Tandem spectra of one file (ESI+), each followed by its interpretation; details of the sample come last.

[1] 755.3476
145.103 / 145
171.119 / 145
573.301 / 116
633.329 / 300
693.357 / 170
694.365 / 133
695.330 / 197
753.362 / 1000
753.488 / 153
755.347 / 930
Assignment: Ion formula probably C35H56NaO16+. Another ion of the same compound would help confirm this. It comes off at 349 s.

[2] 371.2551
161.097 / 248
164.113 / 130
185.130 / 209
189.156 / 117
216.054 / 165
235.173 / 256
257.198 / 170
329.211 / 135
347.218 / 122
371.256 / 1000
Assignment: Ion formula probably C24H35O3+. This scan alone may not settle the call. It comes off at 351 s.

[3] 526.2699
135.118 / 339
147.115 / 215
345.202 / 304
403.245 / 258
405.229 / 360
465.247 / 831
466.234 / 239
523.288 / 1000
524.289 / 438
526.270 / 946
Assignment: Formula: undetermined. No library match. It comes off at 351 s.

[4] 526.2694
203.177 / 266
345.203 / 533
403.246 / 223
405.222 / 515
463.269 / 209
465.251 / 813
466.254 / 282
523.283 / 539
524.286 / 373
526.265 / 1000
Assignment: Formula: undetermined. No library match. It comes off at 352 s.

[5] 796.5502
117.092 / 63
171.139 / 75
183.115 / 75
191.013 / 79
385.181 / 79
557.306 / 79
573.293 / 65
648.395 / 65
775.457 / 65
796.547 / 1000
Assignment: Ion formula probably C42H80NNaO9P+. Another ion of the same compound would help confirm this. It comes off at 352 s.

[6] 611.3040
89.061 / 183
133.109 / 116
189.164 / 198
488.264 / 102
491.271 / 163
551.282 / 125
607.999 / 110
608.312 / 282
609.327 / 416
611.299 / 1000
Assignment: Ion formula probably C29H48NaO12+. This scan alone may not settle the call. It comes off at 352 s.

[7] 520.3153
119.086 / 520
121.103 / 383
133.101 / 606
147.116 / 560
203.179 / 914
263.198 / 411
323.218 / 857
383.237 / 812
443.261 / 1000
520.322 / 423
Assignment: Ion formula probably C25H46NO10+. This scan alone may not settle the call. It comes off at 353 s.

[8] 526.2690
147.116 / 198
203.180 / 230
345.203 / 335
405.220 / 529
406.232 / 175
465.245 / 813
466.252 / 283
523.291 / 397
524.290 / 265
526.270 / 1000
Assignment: Fragments with one fitting formula: 147.116 C11H15+. Formula: undetermined. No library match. It comes off at 353 s.

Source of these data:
Source: Homo sapiens
Mass spectrometer: maXis
Study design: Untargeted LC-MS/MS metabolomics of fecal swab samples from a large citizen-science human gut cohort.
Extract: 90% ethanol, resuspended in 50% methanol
Clinical group: unhealthy (not otherwise specified)
Material: feces
Title: AmericanGut3K dataset
